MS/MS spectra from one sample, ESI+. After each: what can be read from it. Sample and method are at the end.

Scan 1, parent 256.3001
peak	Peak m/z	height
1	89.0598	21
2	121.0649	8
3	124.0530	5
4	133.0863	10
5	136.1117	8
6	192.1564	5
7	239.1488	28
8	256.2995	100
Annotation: Ion formula probably C17H38N+. This spectrum alone may not be enough to confirm it. RT = 3.7 min

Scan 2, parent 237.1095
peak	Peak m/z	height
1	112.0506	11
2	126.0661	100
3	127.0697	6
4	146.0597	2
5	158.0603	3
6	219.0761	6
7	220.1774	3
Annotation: Ranked ion formulas (unconfirmed): C9H13N6O2+ (56% of fragment height). If right, neutral C9H12N6O2, [M+H]+. Under C9H13N6O2+: peaks explained: 126.0661 C5H8N3O+, 112.0506 C4H6N3O+. RT = 3.6 min

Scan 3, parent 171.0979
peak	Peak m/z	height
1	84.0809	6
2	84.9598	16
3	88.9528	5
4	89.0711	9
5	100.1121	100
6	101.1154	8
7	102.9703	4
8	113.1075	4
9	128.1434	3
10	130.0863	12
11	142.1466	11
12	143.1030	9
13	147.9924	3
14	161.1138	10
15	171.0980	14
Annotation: No confident match or formula. RT = 6.3 min

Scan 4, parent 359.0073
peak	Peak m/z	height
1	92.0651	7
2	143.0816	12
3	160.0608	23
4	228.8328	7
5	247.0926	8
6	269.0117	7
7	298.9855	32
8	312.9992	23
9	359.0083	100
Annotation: Precursor loses C2H4O2 to 298.9855. Small ions: 143.0816 C6H11N2O2+. RT = 6.0 min

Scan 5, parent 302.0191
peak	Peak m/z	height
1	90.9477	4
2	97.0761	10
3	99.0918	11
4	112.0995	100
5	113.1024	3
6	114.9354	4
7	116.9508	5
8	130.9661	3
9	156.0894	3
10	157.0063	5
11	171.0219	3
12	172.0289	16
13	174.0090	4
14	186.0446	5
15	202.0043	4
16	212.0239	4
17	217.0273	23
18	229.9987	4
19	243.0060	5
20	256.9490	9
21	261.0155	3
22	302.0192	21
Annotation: Small ions: 99.0918 C5H11N2+, 97.0761 C5H9N2+. RT = 5.8 min

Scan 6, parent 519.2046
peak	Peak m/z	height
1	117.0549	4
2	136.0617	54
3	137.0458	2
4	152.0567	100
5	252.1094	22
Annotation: Small ions: 136.0617 C5H6N5+. Ranked ion formulas (unconfirmed): C19H31N6O11+ (92% of fragment height). RT = 2.6 min

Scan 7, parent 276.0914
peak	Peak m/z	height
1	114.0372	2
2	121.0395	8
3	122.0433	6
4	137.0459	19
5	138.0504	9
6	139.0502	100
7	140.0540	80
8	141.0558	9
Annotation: Small ions: 137.0459 C5H5N4O+. RT = 1.5 min

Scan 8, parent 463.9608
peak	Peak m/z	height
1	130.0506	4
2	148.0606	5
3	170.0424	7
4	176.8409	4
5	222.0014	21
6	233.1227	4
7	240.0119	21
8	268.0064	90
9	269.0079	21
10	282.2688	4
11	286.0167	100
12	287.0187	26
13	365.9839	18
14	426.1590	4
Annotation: Precursor loses H3PO4 to 365.9839. Small ions: 148.0606 C5H10NO4+. RT = 5.4 min

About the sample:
Organism or sample type: Homo sapiens
Mass spectrometer: Q Exactive
Study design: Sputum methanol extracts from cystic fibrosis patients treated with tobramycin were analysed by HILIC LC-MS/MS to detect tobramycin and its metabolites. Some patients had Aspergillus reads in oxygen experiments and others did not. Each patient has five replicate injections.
Treatment: tobramycin
Extract: methanol, then water/methanol 4:1
Clinical group: cystic fibrosis
Aspergillus reads: absent
Material: sputum
Method: HILIC positive DDA Q Exactive
Data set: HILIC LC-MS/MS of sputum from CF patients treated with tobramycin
